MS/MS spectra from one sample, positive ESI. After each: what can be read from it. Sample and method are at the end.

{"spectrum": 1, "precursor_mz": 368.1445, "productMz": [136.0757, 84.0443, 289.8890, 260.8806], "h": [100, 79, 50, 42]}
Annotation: Ion formula probably C16H22N3O7+. (p = 0.56). Eluted at 11.2 min. CE 50.
Peak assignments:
  m/z 136.0757 C8H10NO+
  m/z 84.0443 C4H6NO+
Chance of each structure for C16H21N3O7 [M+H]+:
  Glu-Tyr-Gly, NC(CCC(=O)O)C(=O)NC(Cc1ccc(O)cc1)C(=O)NCC(=O)O (30%)
  other (70%)

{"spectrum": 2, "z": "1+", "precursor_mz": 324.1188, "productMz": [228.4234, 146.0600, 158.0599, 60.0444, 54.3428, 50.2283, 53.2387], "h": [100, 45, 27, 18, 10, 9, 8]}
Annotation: Likely formula C14H17N3O6 ([M+H]+, ion C14H18N3O6+). Much of the strong signal is not assigned to this ion. Eluted at 11.2 min. CE 50.

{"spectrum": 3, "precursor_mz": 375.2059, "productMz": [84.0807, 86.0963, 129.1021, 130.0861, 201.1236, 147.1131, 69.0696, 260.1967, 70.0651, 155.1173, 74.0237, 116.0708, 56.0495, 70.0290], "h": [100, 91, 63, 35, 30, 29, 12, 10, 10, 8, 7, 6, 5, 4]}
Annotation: Likely formula C16H30N4O4S ([M+H]+, ion C16H31N4O4S+). Likely class: Carboxylic acids and derivatives. A better scan would help confirm this. (p = 0.92) The spectrum may be mixed. Eluted at 11.2 min. CE 50.
Peak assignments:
  m/z 260.1967 C12H26N3O3+ (C4H5NOS lost)
  m/z 201.1236 C9H17N2O3+ (C7H14N2OS lost)
  m/z 155.1173 C8H15N2O+
  m/z 147.1131 C6H15N2O2+
  m/z 130.0861 C6H12NO2+
  m/z 129.1021 C6H13N2O+
  m/z 116.0708 C5H10NO2+
  m/z 86.0963 C5H12N+
  m/z 84.0807 C5H10N+
  m/z 74.0237 C2H4NO2+
  m/z 70.0651 C4H8N+
  m/z 70.0290 C3H4NO+
  m/z 69.0696 C5H9+
  m/z 56.0495 C3H6N+
Chance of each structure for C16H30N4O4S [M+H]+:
  Met-Lys-Pro, CSCCC(N)C(=O)NC(CCCCN)C(=O)N1CCCC1C(=O)O (39%)
  other (61%)

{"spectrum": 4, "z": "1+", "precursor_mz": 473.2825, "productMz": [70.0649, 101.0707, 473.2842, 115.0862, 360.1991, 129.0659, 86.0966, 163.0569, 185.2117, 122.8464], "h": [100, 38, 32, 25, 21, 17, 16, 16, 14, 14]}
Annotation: Likely formula C19H36N8O6 ([M+H]+, ion C19H37N8O6+). (p = 0.74). Eluted at 11.2 min. CE 50.
Peak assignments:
  m/z 473.2842 C19H37N8O6+ (precursor)
  m/z 360.1991 C13H26N7O5+ (C6H11NO lost)
  m/z 129.0659 C5H9N2O2+
  m/z 115.0862 C5H11N2O+
  m/z 101.0707 C4H9N2O+
  m/z 86.0966 C5H12N+
  m/z 70.0649 C4H8N+

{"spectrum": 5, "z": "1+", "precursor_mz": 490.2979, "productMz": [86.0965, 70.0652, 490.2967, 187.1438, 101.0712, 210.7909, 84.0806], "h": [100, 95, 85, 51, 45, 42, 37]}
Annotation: Ion formula probably C20H40N7O7+. This ion alone may not settle the call. (p = 0.75). Eluted at 11.2 min. CE 50.
Peak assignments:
  m/z 490.2967 C20H40N7O7+ (precursor)
  m/z 187.1438 C9H19N2O2+
  m/z 101.0712 C4H9N2O+
  m/z 86.0965 C5H12N+
  m/z 84.0806 C5H10N+
  m/z 70.0652 C4H8N+

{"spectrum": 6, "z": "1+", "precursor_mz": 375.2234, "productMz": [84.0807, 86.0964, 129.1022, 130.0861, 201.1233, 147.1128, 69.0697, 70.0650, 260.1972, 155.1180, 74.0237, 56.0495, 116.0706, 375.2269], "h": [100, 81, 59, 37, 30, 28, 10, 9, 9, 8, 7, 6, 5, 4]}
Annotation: Tentatively aspartylisoleucyllysine, CCC(C)C(NC(=O)C(N)CC(=O)O)C(=O)NC(CCCCN)C(=O)O or a related isomer (C16H30N4O6, [M+H]+). (p = 0.52). Eluted at 11.2 min. CE 50.
Peak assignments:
  m/z 375.2269 C16H31N4O6+ (precursor)
  m/z 260.1972 C12H26N3O3+ (C4H5NO3 lost)
  m/z 201.1233 C9H17N2O3+ (C7H14N2O3 lost)
  m/z 155.1180 C8H15N2O+
  m/z 147.1128 C6H15N2O2+
  m/z 130.0861 C6H12NO2+
  m/z 129.1022 C6H13N2O+
  m/z 116.0706 C5H10NO2+
  m/z 86.0964 C5H12N+
  m/z 84.0807 C5H10N+
  m/z 74.0237 C2H4NO2+
  m/z 70.0650 C4H8N+
  m/z 69.0697 C5H9+
  m/z 56.0495 C3H6N+
Chance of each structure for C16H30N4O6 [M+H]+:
  aspartylleucyllysine, CC(C)CC(NC(=O)C(N)CC(=O)O)C(=O)NC(CCCCN)C(=O)O (10%)
  aspartylisoleucyllysine, CCC(C)C(NC(=O)C(N)CC(=O)O)C(=O)NC(CCCCN)C(=O)O (9%)
  other (81%)

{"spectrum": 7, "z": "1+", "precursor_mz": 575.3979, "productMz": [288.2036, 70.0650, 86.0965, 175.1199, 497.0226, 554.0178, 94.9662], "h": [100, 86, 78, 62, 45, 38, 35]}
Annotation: Ion formula probably C24H51N10O6+. (p = 0.54). Eluted at 11.2 min. CE 50.
Peak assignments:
  m/z 288.2036 C12H26N5O3+
  m/z 86.0965 C5H12N+
  m/z 70.0650 C4H8N+

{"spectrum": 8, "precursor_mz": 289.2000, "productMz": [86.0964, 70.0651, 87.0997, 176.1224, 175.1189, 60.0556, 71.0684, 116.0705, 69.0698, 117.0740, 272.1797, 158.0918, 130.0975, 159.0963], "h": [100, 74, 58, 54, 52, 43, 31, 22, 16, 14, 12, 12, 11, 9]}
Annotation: By mass alone: 130.0975 C5H12N3O+, 86.0964 C5H12N+, 70.0651 C4H8N+, 69.0698 C5H9+. Often a marker: 86.0964 (leucine or isoleucine immonium), 70.0651 (proline immonium); isomers are possible. No formula scored well. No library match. The spectrum may be mixed. Eluted at 11.2 min. CE 50.

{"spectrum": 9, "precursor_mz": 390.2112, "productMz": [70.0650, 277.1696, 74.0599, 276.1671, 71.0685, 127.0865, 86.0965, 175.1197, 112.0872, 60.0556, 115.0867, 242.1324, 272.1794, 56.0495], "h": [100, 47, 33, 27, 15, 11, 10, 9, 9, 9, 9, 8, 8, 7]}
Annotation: By mass alone: 127.0865 C6H11N2O+, 115.0867 C5H11N2O+, 112.0872 C5H10N3+, 86.0965 C5H12N+, 74.0599 C3H8NO+, 70.0650 C4H8N+, 56.0495 C3H6N+. Often a marker: 70.0650 (proline immonium); isomers are possible. No formula scored well. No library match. The spectrum may be mixed. Eluted at 11.2 min. CE 50.

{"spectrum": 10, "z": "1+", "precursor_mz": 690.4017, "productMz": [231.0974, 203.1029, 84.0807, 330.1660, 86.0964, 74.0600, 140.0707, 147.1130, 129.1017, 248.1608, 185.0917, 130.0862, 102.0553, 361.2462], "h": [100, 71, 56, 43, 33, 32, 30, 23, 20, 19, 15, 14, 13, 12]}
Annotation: Likely formula C30H55N7O11 ([M+H]+, ion C30H56N7O11+). Likely class: Carboxylic acids and derivatives. (p = 0.89). Eluted at 11.2 min. CE 50.
Peak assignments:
  m/z 330.1660 C14H24N3O6+
  m/z 231.0974 C9H15N2O5+
  m/z 185.0917 C8H13N2O3+
  m/z 147.1130 C6H15N2O2+
  m/z 140.0707 C7H10NO2+
  m/z 130.0862 C6H12NO2+
  m/z 129.1017 C6H13N2O+
  m/z 102.0553 C4H8NO2+
  m/z 86.0964 C5H12N+
  m/z 84.0807 C5H10N+
  m/z 74.0600 C3H8NO+

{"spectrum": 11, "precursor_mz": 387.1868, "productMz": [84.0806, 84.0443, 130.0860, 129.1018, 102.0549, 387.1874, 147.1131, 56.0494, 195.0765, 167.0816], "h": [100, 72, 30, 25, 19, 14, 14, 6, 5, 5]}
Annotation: Likely formula C16H28N4O8 ([M+H-H2O]+, ion C16H27N4O7+). (p = 0.86). Eluted at 11.2 min. CE 50.
Peak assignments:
  m/z 387.1874 C16H27N4O7+ (precursor)
  m/z 195.0765 C9H11N2O3+ (C7H16N2O4 lost)
  m/z 167.0816 C8H11N2O2+
  m/z 147.1131 C6H15N2O2+
  m/z 130.0860 C6H12NO2+
  m/z 129.1018 C6H13N2O+
  m/z 102.0549 C4H8NO2+
  m/z 84.0806 C5H10N+
  m/z 84.0443 C4H6NO+
  m/z 56.0494 C3H6N+
Chance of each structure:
  NCCCCC(NC(=O)C1CCC(=O)N1)C(=O)NC(CCC(=O)O)C(=O)O as [M+H]+ (in silico) (7%)
  PyroGlu-Glu-Lys, NCCCCC(NC(=O)C(CCC(=O)O)NC(=O)C1CCC(=O)N1)C(=O)O as [M+H]+ (4%)
  Glu-Lys-Glu, NCCCCC(NC(=O)C(N)CCC(=O)O)C(=O)NC(CCC(=O)O)C(=O)O as [M+H-H2O]+ (3%)
  other (86%)

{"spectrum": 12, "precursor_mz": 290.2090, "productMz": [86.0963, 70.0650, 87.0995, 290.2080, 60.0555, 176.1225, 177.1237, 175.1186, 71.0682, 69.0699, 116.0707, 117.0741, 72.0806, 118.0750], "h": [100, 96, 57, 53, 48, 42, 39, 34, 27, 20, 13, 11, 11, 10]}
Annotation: By mass alone: 116.0707 C5H10NO2+, 86.0963 C5H12N+, 72.0806 C4H10N+, 70.0650 C4H8N+, 69.0699 C5H9+. Often a marker: 86.0963 (leucine or isoleucine immonium), 70.0650 (proline immonium); isomers are possible. No formula scored well. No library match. The spectrum may be mixed. Eluted at 11.3 min. CE 50.

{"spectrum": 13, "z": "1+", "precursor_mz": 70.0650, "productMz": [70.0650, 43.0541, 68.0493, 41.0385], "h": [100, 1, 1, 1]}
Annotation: Ion formula C4H8N+; adduct and structure open. Possibly formed in the source. (p = 0.99). Eluted at 11.3 min. CE 50.
Peak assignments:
  m/z 70.0650 C4H8N+ (precursor)
  m/z 43.0541 C3H7+ (HCN lost)
  m/z 41.0385 C3H5+ (CH3N lost)

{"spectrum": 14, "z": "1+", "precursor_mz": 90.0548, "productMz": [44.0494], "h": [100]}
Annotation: Likely formula C3H7NO2 ([M+H]+, ion C3H8NO2+). Likely class: Carboxylic acids and derivatives. (p = 0.99). Eluted at 11.3 min. CE 50.
Peak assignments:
  m/z 44.0494 C2H6N+ (CH2O2 lost)
Chance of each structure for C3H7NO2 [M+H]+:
  Alanine, CC(N)C(=O)O (26%)
  Sarcosine, CNCC(=O)O (13%)
  other (61%)

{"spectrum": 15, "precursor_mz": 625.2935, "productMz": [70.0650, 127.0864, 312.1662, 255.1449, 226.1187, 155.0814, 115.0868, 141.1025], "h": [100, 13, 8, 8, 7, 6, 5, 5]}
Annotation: Ion formula probably C26H41N8O10+. This ion alone may not settle the call. (p = 0.73) The spectrum may be mixed. Eluted at 11.3 min. CE 50.
Peak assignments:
  m/z 312.1662 C13H22N5O4+
  m/z 255.1449 C11H19N4O3+
  m/z 226.1187 C10H16N3O3+
  m/z 155.0814 C7H11N2O2+
  m/z 141.1025 C7H13N2O+
  m/z 127.0864 C6H11N2O+
  m/z 115.0868 C5H11N2O+
  m/z 70.0650 C4H8N+

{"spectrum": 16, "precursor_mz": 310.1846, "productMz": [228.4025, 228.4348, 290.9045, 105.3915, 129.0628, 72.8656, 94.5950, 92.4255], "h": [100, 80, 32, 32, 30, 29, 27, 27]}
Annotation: Ion formula C12H25N5NaO3+; adduct and structure open. This ion alone may not settle the call. Much of the strong signal is not assigned to this ion. Eluted at 11.3 min. CE 50.

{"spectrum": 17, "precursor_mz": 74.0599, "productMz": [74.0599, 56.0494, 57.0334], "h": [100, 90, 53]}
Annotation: Likely formula C3H7NO ([M+H]+, ion C3H8NO+). (p = 0.89). Eluted at 11.3 min. CE 50.
Peak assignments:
  m/z 74.0599 C3H8NO+ (precursor)
  m/z 57.0334 C3H5O+ (NH3 lost)
  m/z 56.0494 C3H6N+ (H2O lost)
Chance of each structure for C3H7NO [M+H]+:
  Aminoacetone, CC(=O)CN (39%)
  Propanamide, CCC(N)=O (9%)
  2-aminoprop-2-en-1-ol, C=C(N)CO (3%)
  other (49%)

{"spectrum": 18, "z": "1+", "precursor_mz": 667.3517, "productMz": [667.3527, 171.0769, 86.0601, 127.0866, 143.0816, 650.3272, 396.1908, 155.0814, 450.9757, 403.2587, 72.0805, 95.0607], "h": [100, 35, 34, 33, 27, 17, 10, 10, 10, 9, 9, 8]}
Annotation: By mass alone: 155.0814 C7H11N2O2+, 143.0816 C6H11N2O2+, 127.0866 C6H11N2O+, 95.0607 C5H7N2+, 86.0601 C4H8NO+, 72.0805 C4H10N+. Candidate ion formulas, none certain: C30H52N4NaO11+ (score 0.18, explains 93%). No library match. Eluted at 11.3 min. CE 50.

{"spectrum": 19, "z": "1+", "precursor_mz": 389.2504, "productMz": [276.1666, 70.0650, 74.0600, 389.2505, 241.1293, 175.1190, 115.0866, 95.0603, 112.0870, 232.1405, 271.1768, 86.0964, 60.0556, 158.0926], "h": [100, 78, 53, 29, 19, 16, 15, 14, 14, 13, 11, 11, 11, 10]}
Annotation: Tentatively threonylisoleucylarginine, CCC(C)C(NC(=O)C(N)C(C)O)C(=O)NC(CCCN=C(N)N)C(=O)O or a related isomer (C16H32N6O5, [M+H]+). Likely class: Polypeptides. (p = 0.51). Eluted at 11.3 min. CE 50.
Peak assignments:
  m/z 389.2505 C16H33N6O5+ (precursor)
  m/z 276.1666 C10H22N5O4+ (C6H11NO lost)
  m/z 271.1768 C12H23N4O3+ (C4H10N2O2 lost)
  m/z 241.1293 C10H17N4O3+ (C6H16N2O2 lost)
  m/z 232.1405 C8H18N5O3+ (C8H15NO2 lost)
  m/z 175.1190 C6H15N4O2+
  m/z 158.0926 C6H12N3O2+
  m/z 115.0866 C5H11N2O+
  m/z 112.0870 C5H10N3+
  m/z 95.0603 C5H7N2+
  m/z 86.0964 C5H12N+
  m/z 74.0600 C3H8NO+
  m/z 70.0650 C4H8N+

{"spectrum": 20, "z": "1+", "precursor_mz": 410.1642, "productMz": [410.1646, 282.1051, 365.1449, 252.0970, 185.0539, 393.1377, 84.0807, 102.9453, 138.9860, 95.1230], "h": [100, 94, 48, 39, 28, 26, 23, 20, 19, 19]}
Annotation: Likely formula C15H25N5O7 ([M+Na]+, ion C15H25N5NaO7+). (p = 0.89). Eluted at 11.3 min. CE 50.
Peak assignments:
  m/z 410.1646 C15H25N5NaO7+ (precursor)
  m/z 393.1377 C15H22N4NaO7+ (NH3 lost)
  m/z 252.0970 C11H14N3O4+ (C4H11N2NaO3 lost)
  m/z 185.0539 C5H10N2NaO4+
  m/z 84.0807 C5H10N+

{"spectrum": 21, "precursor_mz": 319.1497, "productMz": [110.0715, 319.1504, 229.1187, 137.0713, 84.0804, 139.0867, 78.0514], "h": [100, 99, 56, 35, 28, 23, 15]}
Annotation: Neutral losses: C6H12O6 to 139.0867. By mass alone: 139.0867 C7H11N2O+, 137.0713 C7H9N2O+, 110.0715 C5H8N3+, 84.0804 C5H10N+. Often a marker: 110.0715 (histidine immonium), 84.0804 (lysine or pipecolate immonium); isomers are possible. No formula scored well. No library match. Eluted at 11.3 min. CE 50.

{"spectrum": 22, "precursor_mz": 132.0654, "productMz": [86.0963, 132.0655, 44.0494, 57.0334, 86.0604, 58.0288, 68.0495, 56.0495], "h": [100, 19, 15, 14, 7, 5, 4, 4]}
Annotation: Ion formula C5H10NO3+; adduct and structure open. Much of the strong signal is not assigned to this ion. The spectrum may be mixed. Eluted at 11.3 min. CE 50.

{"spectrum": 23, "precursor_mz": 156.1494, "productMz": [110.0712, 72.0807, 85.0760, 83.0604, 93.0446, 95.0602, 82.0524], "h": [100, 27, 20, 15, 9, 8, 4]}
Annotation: Likely formula C8H17N3 ([M+H]+, ion C8H18N3+). Much of the strong signal is not assigned to this ion. Eluted at 11.3 min. CE 50.

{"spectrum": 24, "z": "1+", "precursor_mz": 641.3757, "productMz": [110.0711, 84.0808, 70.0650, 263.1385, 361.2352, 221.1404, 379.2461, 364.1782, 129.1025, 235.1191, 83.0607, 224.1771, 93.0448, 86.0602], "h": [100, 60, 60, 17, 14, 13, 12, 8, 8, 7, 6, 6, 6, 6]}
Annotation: Tentatively CCC(C)C(NC(=O)C(N)CCCCN)C(=O)NC(Cc1cnc[nH]1)C(=O)N1CCCC1C(=O)NC(Cc1ccccc1)C(=O)O or a related isomer (C32H48N8O6, [M+H]+). Likely class: Polypeptides. (p = 0.53). Eluted at 11.3 min. CE 50.
Peak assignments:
  m/z 379.2461 C20H33N3O4+•
  m/z 361.2352 C18H29N6O2+
  m/z 263.1385 C14H19N2O3+
  m/z 235.1191 C11H15N4O2+
  m/z 129.1025 C6H13N2O+
  m/z 110.0711 C5H8N3+
  m/z 93.0448 C5H5N2+
  m/z 86.0602 C4H8NO+
  m/z 84.0808 C5H10N+
  m/z 83.0607 C4H7N2+
  m/z 70.0650 C4H8N+
Chance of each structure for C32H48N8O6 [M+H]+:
  CCC(C)C(NC(=O)C(N)CCCCN)C(=O)NC(Cc1cnc[nH]1)C(=O)N1CCCC1C(=O)NC(Cc1ccccc1)C(=O)O (24%)
  CC(C)CC(NC(=O)C(N)CCCCN)C(=O)NC(Cc1cnc[nH]1)C(=O)N1CCCC1C(=O)NC(Cc1ccccc1)C(=O)O (in silico) (4%)
  other (72%)

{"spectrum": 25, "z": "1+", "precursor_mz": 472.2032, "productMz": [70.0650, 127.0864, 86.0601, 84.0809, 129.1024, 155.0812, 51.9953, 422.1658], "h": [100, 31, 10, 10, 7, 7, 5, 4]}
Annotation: Likely formula C19H29N5O9 ([M+H]+, ion C19H30N5O9+). (p = 0.85). Eluted at 11.3 min. CE 50.
Peak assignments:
  m/z 422.1658 C18H24N5O7+ (CH6O2 lost)
  m/z 155.0812 C7H11N2O2+
  m/z 129.1024 C6H13N2O+
  m/z 127.0864 C6H11N2O+
  m/z 86.0601 C4H8NO+
  m/z 84.0809 C5H10N+
  m/z 70.0650 C4H8N+

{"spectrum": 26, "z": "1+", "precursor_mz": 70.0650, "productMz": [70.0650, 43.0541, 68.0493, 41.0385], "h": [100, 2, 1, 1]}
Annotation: Ion formula C4H8N+; adduct and structure open. Possibly formed in the source. (p = 0.99). Eluted at 11.3 min. CE 50.
Peak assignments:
  m/z 70.0650 C4H8N+ (precursor)
  m/z 43.0541 C3H7+ (HCN lost)
  m/z 41.0385 C3H5+ (CH3N lost)

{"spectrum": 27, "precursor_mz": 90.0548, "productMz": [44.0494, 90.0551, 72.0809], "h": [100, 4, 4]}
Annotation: Likely formula C3H7NO2 ([M+H]+, ion C3H8NO2+). Likely class: Carboxylic acids and derivatives. (p = 0.99). Eluted at 11.3 min. CE 50.
Peak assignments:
  m/z 90.0551 C3H8NO2+ (precursor)
  m/z 44.0494 C2H6N+ (CH2O2 lost)
Chance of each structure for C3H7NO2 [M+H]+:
  Alanine, CC(N)C(=O)O (26%)
  Sarcosine, CNCC(=O)O (13%)
  other (61%)

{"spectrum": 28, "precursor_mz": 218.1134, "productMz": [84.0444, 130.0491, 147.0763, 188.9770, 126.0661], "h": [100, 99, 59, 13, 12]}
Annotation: Likely Alanyl-l-glutamine, CC(N)C(=O)NC(CCC(N)=O)C(=O)O or a close isomer (C8H15N3O4, [M+H]+). Likely class: Carboxylic acids and derivatives. (p = 0.74). Eluted at 11.4 min. CE 50.
Peak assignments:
  m/z 147.0763 C5H11N2O3+ (C3H5NO lost)
  m/z 130.0491 C5H8NO3+ (C3H8N2O lost)
  m/z 126.0661 C5H8N3O+ (C3H8O3 lost)
  m/z 84.0444 C4H6NO+ (C4H10N2O3 lost)
Chance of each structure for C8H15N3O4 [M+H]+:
  Alanyl-l-glutamine, CC(N)C(=O)NC(CCC(N)=O)C(=O)O (74%)
  other (26%)

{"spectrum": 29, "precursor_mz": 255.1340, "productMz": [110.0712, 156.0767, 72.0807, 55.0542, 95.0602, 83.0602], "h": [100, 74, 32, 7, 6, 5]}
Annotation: By mass alone: 110.0712 C5H8N3+, 95.0602 C5H7N2+, 83.0602 C4H7N2+, 72.0807 C4H10N+, 55.0542 C4H7+. Often a marker: 110.0712 (histidine immonium); isomers are possible. No formula scored well. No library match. The spectrum may be mixed. Eluted at 11.4 min. CE 50.

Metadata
Organism or sample type: Escherichia coli
MS platform: Thermo Orbitrap Exploris 240
Run details: strain: clinical isolate; time: 4 h; material: culture supernatant; dose: 4x MIC
Data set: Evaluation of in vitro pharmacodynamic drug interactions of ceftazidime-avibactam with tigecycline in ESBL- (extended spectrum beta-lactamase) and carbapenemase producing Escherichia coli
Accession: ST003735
